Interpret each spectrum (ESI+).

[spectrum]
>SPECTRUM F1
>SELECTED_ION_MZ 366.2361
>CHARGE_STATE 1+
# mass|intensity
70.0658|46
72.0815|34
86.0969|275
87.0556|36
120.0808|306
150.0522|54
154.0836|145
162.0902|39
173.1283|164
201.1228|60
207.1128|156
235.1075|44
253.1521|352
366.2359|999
Ion C17H33N3NaO4+, likely [M+Na]+ of C17H33N3O4; structure open. Estimated probability 0.77. Retention 1.6 min.
Peak formulas, by exact mass: 70.0658 = C4H8N+; 72.0815 = C4H10N+; 86.0969 = C5H12N+; 87.0556 = C3H7N2O+; 120.0808 = C8H10N+; 150.0522 = C6H9NNaO2+; 154.0836 = C6H13NNaO2+; 173.1283 = C8H17N2O2+; 201.1228 = C9H17N2O3+; 253.1521 = C11H22N2NaO3+; 366.2359 = C17H33N3NaO4+ precursor

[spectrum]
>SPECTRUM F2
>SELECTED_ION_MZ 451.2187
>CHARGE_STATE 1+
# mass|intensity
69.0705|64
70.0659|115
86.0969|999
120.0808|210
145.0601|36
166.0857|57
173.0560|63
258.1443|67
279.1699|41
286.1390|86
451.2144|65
By mass alone: 173.0560 C6H9N2O4+, 120.0808 C8H10N+, 86.0969 C5H12N+, 69.0705 C5H9+. Possible markers: 120.0808 (phenylalanine immonium), 86.0969 (leucine or isoleucine immonium). Retention 1.6 min.

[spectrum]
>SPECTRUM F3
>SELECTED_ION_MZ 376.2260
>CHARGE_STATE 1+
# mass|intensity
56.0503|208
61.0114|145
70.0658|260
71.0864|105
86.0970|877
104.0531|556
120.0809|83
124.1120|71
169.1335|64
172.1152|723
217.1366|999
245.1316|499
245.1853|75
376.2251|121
Best ion formula, uncertain: C17H34N3O4S+. This ion alone may not settle the call. Estimated probability 0.70. Retention 1.6 min.
Peak formulas, by exact mass: 56.0503 = C3H6N+; 61.0114 = C2H5S+; 70.0658 = C4H8N+; 71.0864 = C5H11+; 86.0970 = C5H12N+; 104.0531 = C4H10NS+; 120.0809 = C8H10N+; 124.1120 = C8H14N+; 169.1335 = C9H17N2O+; 172.1152 = C9H18NS+; 217.1366 = C10H21N2OS+; 245.1316 = C11H21N2O2S+; 245.1853 = C12H25N2O3+; 376.2251 = C17H34N3O4S+ precursor

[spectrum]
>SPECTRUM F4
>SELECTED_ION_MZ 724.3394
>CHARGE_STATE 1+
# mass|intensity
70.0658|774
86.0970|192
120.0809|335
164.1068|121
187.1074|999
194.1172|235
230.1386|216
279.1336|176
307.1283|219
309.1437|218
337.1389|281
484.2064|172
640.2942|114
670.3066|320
Precursor loses 3 H2O to 670.3066. By mass alone: 164.1068 C10H14NO+, 120.0809 C8H10N+, 86.0970 C5H12N+. Possible markers: 120.0809 (phenylalanine immonium), 86.0970 (leucine or isoleucine immonium). Retention 1.6 min.

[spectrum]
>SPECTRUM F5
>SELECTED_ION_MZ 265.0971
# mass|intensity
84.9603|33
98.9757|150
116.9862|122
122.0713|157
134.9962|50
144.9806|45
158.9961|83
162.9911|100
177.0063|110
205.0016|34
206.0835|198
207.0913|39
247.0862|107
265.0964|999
Ion C16H13N2O2+, likely [M+H]+ of C16H12N2O2; structure open. Retention 1.6 min.

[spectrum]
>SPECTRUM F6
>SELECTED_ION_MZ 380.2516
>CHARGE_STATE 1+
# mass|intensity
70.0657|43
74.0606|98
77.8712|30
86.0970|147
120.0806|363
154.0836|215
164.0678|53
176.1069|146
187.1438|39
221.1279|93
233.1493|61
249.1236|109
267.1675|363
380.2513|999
[M+Na]+ of C18H35N3O4; a weak lead is Leu-Leu-Ile, CCC(C)C(NC(=O)C(CC(C)C)NC(=O)C(N)CC(C)C)C(=O)O or something close to it. This ion alone may not settle the call. Estimated probability 0.51. Retention 1.6 min.
Peak formulas, by exact mass: 70.0657 = C4H8N+; 74.0606 = C3H8NO+; 86.0970 = C5H12N+; 120.0806 = C8H10N+; 154.0836 = C6H13NNaO2+; 164.0678 = C7H11NNaO2+; 176.1069 = C11H14NO+; 187.1438 = C9H19N2O2+; 233.1493 = C10H21N2O4+; 267.1675 = C12H24N2NaO3+; 380.2513 = C18H35N3NaO4+ precursor

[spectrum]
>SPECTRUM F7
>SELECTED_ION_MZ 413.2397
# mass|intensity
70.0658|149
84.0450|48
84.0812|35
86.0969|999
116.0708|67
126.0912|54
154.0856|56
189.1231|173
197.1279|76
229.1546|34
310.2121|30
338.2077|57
Best ion formula, uncertain: C19H33N4O6+. This ion alone may not settle the call. Estimated probability 0.58. Retention 1.6 min.
Peak formulas, by exact mass: 70.0658 = C4H8N+; 84.0450 = C4H6NO+; 86.0969 = C5H12N+; 116.0708 = C5H10NO2+; 126.0912 = C7H12NO+; 154.0856 = C8H12NO2+; 189.1231 = C8H17N2O3+; 197.1279 = C10H17N2O2+; 338.2077 = C17H28N3O4+

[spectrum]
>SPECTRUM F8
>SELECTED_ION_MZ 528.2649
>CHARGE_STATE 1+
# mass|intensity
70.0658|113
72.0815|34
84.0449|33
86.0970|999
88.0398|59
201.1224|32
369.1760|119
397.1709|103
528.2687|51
By mass alone: 88.0398 C3H6NO2+, 86.0970 C5H12N+. Possible markers: 86.0970 (leucine or isoleucine immonium). Retention 1.6 min.

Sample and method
Species: Solanum tuberosum
Mass spectrometer: Orbitrap
Extract: methanol with 1% acetic acid
Material: tuber skin (periderm)
